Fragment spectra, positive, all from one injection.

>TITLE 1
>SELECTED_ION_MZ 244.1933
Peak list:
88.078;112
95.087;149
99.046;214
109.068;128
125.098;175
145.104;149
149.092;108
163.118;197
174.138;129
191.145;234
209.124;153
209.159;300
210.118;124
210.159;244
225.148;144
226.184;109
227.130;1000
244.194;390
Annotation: Neutral losses: H2O to 226.184. By mass alone: 99.046 C5H7O2+, 95.087 C7H11+. tR 221 s.

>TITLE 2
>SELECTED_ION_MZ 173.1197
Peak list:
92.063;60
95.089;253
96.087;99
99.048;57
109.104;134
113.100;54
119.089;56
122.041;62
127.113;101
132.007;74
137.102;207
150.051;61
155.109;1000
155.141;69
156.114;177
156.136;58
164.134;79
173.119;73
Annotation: Ion C9H17O3+, likely [M+H]+ of C9H16O3; structure open. A better scan would help confirm this. Confidence 0.76. tR 225 s.
Candidates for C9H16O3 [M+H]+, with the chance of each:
  0.18 Hexacyclonate, O=C(O)CC1(CO)CCCCC1
  0.07 6-(2-hydroxybutyl)oxan-2-one, CCC(O)CC1CCCC(=O)O1
  0.06 FA 9:1+1O, O=CCCCCCCCC(=O)O
  0.05 8-oxo-nonanoic acid, CC(=O)CCCCCCC(=O)O
  0.64 none of these
Peak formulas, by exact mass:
  127.113 = C8H15O+
  155.109 = C9H15O2+
  173.119 = C9H17O3+ (precursor)

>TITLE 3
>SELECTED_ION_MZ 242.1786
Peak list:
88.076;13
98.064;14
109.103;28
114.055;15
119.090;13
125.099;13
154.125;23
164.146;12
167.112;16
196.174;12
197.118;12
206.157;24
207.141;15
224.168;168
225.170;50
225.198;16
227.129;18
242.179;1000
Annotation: Neutral losses: H2O to 224.168, 2 H2O to 206.157. Ranked ion formulas (unconfirmed): C13H24NO3+ (59% of fragment height). If right, neutral C13H23NO3, [M+H]+. Under C13H24NO3+: assigned ions: 224.168 C13H22NO2+, 207.141 C13H19O2+, 206.157 C13H20NO+, 197.118 C11H17O3+, 164.146 C11H18N+, 154.125 C9H16NO+, 125.099 C8H13O+, 114.055 C5H8NO2+, 109.103 C8H13+, 88.076 C4H10NO+. tR 226 s.

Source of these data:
Organism or sample type: Homo sapiens
Acquired on: maXis
Preparation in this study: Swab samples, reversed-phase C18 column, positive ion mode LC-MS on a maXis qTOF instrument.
Method: C18 column, positive mode, maXis
Material: swab, mouth
Study: Surferbiome Morocco
